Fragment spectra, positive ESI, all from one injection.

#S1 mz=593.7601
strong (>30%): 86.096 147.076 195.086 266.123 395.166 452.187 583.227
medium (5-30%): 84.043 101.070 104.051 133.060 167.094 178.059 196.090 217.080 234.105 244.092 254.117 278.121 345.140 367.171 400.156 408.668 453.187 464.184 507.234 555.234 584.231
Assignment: By mass alone: 101.070 C4H9N2O+, 86.096 C5H12N+. Commonly read as 86.096 (leucine or isoleucine immonium), though other structures fit. Eluted at 3.2 min.

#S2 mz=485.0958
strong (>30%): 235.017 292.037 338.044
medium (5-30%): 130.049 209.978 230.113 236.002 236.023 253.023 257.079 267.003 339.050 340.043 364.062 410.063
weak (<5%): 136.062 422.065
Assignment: Losses from the precursor: C2H5NO2 to 410.063. By mass alone: 130.049 C5H8NO3+. Eluted at 0.8 min.

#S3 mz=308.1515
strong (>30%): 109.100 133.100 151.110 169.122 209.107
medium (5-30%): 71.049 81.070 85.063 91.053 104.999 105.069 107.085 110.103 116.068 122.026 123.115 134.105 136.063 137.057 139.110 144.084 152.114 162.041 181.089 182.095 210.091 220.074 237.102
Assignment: Likely formula C13H25NO5S ([M+H]+, ion C13H26NO5S+). Likely class: Carboxylic acids and derivatives. Eluted at 3.3 min.
Assigned peaks: 71.049 = C4H7O+; 81.070 = C6H9+; 85.063 = C5H9O+; 91.053 = C7H7+; 104.999 = C3H5O2S+; 105.069 = C8H9+; 107.085 = C8H11+; 109.100 = C8H13+ loss of C5H13NO5S; 122.026 = C3H8NO2S+ loss of C10H18O3; 133.100 = C10H13+ loss of C3H13NO5S; 139.110 = C9H15O+ loss of C4H11NO4S; 144.084 = C7H14NS+ loss of C6H12O5; 151.110 = C10H15O+ loss of C3H11NO4S; 169.122 = C10H17O2+ loss of C3H9NO3S; 181.089 = C7H17O3S+ loss of C6H9NO2
Possible structures for C13H25NO5S [M+H]+ (probability): 10% NC(CSC(CCCCCCCO)CC(=O)O)C(=O)O (in silico); 90% something else

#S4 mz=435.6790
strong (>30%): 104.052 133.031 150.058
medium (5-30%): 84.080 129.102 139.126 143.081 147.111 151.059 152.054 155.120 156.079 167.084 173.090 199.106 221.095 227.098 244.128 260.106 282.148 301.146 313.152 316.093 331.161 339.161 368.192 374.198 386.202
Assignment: By mass alone: 84.080 C5H10N+. Commonly read as 84.080 (lysine or pipecolate immonium), though other structures fit. Eluted at 3.3 min.

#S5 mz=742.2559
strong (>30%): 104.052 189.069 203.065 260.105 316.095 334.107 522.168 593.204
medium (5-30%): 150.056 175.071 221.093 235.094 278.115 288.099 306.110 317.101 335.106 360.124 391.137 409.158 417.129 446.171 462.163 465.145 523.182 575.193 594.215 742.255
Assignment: Likely formula C27H47N7O11S3 ([M+H]+, ion C27H48N7O11S3+). Eluted at 3.6 min.
Assigned peaks: 104.052 = C4H10NS+; 742.255 = precursor

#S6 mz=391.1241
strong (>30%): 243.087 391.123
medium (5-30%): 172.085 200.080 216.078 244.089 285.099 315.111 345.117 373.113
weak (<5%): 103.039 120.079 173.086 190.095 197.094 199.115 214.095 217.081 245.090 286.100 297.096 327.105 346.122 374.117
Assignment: Tentatively Cc1cc2nc3c(=O)[nH]c(=O)nc-3n(CC(O)C(O)C(O)C(=O)O)c2cc1C (C17H18N4O7, [M+H]+). Likely class: Pteridines and derivatives. Eluted at 3.3 min.
Assigned peaks: 172.085 = C10H10N3+; 200.080 = C11H10N3O+ loss of C6H9NO6; 214.095 = C12H12N3O+ loss of C5H7NO6; 216.078 = C16H10N+ loss of CH9N3O7; 285.099 = C14H13N4O3+ loss of C3H6O4; 345.117 = C16H17N4O5+ loss of CH2O2; 373.113 = C17H17N4O6+ loss of H2O; 391.123 = precursor
Possible structures for C17H18N4O7 [M+H]+ (probability): 65% Cc1cc2nc3c(=O)[nH]c(=O)nc-3n(CC(O)C(O)C(O)C(=O)O)c2cc1C; 35% something else

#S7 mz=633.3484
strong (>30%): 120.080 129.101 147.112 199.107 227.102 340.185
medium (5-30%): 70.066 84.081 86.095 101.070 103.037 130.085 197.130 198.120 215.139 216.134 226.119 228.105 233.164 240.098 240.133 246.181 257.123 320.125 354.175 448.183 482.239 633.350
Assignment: By mass alone: 103.037 C4H7O3+, 101.070 C4H9N2O+, 86.095 C5H12N+, 84.081 C5H10N+, 70.066 C4H8N+. Commonly read as 70.066 (proline immonium), though other structures fit. Eluted at 3.9 min.

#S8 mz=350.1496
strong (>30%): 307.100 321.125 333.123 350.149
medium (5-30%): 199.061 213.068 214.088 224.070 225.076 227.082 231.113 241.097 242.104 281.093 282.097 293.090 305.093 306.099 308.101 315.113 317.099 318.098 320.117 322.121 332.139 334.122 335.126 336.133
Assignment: Likely formula C20H19N3O3 ([M+H]+, ion C20H20N3O3+). Eluted at 3.2 min.
Assigned peaks: 213.068 = C17H9+ loss of C3H11N3O3; 224.070 = C14H10NO2+ loss of C6H10N2O; 227.082 = C13H11N2O2+ loss of C7H9NO; 231.113 = C13H15N2O2+ loss of C7H5NO; 241.097 = C14H13N2O2+ loss of C6H7NO; 281.093 = C16H13N2O3+ loss of C4H7N; 293.090 = C17H13N2O3+ loss of C3H7N; 305.093 = C18H13N2O3+ loss of C2H7N; 315.113 = C20H15N2O2+ loss of H2O + NH3; 332.139 = C20H18N3O2+ loss of H2O; 333.123 = C20H17N2O3+ loss of NH3; 336.133 = C19H18N3O3+ loss of CH2; 350.149 = precursor

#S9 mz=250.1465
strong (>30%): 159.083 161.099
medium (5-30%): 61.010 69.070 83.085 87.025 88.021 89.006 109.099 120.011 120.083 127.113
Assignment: Losses from the precursor: C3H9NO2 to 159.083. Candidate ion formulas, none certain: C11H24NO3S+ (score 0.76, explains 94%). If right, neutral C11H23NO3S, [M+H]+. Assuming C11H24NO3S+: peaks explained: 161.099 C8H17OS+, 159.083 C8H15OS+, 120.083 C5H14NS+, 120.011 C3H6NO2S+, 109.099 C8H13+, 89.006 C3H5OS+, 88.021 C3H6NS+, 87.025 C4H7S+, 83.085 C6H11+, 69.070 C5H9+, 61.010 C2H5S+. Eluted at 3.8 min.

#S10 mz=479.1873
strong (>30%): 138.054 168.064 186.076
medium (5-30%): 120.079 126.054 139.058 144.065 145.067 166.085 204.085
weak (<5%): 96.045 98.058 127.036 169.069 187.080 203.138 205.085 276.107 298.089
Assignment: [M+H-H2O]+ of C19H32N2O13; probably (NAG)(NAM)-None, CC(=O)NC1C(OC2C(CO)OC(O)C(NC(C)=O)C2OC(C)C(=O)O)OC(CO)C(O)C1O or a near isomer. Likely class: Organooxygen compounds. Eluted at 0.6 min.
Assigned peaks: 120.079 = C8H10N+; 126.054 = C6H8NO2+; 138.054 = C7H8NO2+; 144.065 = C6H10NO3+; 166.085 = C9H12NO2+; 168.064 = C8H10NO3+; 186.076 = C8H12NO4+; 204.085 = C8H14NO5+; 298.089 = C13H16NO7+ loss of C6H15NO5
Possible structures (probability): 47% (NAG)(NAM)-None, CC(=O)NC1C(OC2C(CO)OC(O)C(NC(C)=O)C2OC(C)C(=O)O)OC(CO)C(O)C1O as [M+H-H2O]+; 7% (NAG)(anNAM)-None, CC(=O)NC1C(OC2C3COC(O3)C(NC(C)=O)C2OC(C)C(=O)O)OC(CO)C(O)C1O as [M+H]+; 7% beta-MurNAc-(1->4)-GlcpNAc, CC(=O)NC1C(O)OC(CO)C(OC2OC(CO)C(O)C(OC(C)C(=O)O)C2NC(C)=O)C1O as [M+H-H2O]+; 3% CC(=O)NC1C(OC(=O)C(C)OC2C(O)C(CO)OC(O)C2NC(C)=O)OC(CO)C(O)C1O as [M+H-H2O]+; 36% something else

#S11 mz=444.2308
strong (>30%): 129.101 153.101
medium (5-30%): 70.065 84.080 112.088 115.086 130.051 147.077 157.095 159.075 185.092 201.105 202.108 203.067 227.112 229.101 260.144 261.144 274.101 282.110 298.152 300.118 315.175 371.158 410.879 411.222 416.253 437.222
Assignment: By mass alone: 115.086 C5H11N2O+, 84.080 C5H10N+, 70.065 C4H8N+. Commonly read as 70.065 (proline immonium), though other structures fit. Candidate ion formulas, none certain: C24H34N3O3S+ (score 0.18, explains 87%). Eluted at 3.0 min.

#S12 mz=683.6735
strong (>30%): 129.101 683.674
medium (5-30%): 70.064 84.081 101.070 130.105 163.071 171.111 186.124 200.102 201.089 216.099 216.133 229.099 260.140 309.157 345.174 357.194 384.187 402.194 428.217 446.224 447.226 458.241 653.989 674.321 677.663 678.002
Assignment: By mass alone: 101.070 C4H9N2O+, 84.081 C5H10N+, 70.064 C4H8N+. Eluted at 3.1 min.

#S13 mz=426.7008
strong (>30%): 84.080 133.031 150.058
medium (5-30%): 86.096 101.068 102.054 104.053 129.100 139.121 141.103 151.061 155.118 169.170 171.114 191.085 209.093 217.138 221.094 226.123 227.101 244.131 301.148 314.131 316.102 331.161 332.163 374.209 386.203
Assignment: By mass alone: 169.170 C10H21N2+, 155.118 C8H15N2O+, 141.103 C7H13N2O+, 102.054 C4H8NO2+, 86.096 C5H12N+, 84.080 C5H10N+. Commonly read as 84.080 (lysine or pipecolate immonium), though other structures fit. Eluted at 3.5 min.

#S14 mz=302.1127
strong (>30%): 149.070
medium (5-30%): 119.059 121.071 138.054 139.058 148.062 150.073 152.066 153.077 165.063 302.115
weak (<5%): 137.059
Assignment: Tentatively Cc1ncc(CO)c(C=NNc2ccc(C(=O)O)cc2)c1O (C15H15N3O4, [M+H]+). Eluted at 3.6 min.
Assigned peaks: 119.059 = C7H7N2+ loss of C8H9NO4; 137.059 = C8H9O2+ loss of C7H7N3O2; 138.054 = C7H8NO2+ loss of C8H8N2O2; 149.070 = C8H9N2O+ loss of C7H7NO3; 152.066 = C3H10N3O4+ loss of C12H6; 302.115 = precursor
Possible structures for C15H15N3O4 [M+H]+ (probability): 54% Cc1ncc(CO)c(C=NNc2ccc(C(=O)O)cc2)c1O; 6% Cc1ncc(CO)c(C=NN=Cc2ccc(O)c(O)c2)c1O; 4% Cc1ncc(CO)c(C=NNC(=O)c2ccc(O)cc2)c1O; 3% Cc1ncc(CO)c(C=NNc2cccc(C(=O)O)c2)c1O; 33% something else

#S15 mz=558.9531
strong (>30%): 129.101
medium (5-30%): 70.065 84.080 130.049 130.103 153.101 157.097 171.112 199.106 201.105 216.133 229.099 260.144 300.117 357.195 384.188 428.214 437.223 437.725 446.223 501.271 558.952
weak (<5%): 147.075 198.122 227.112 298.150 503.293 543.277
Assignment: By mass alone: 84.080 C5H10N+, 70.065 C4H8N+. Eluted at 3.1 min.

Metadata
Source given for the study: food metagenome
Instrument: maXis
Extract: ethanol
Material: food and beverage
Method: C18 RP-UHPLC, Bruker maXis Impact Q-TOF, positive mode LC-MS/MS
Project: Global Foodomics dataset 3500
Repository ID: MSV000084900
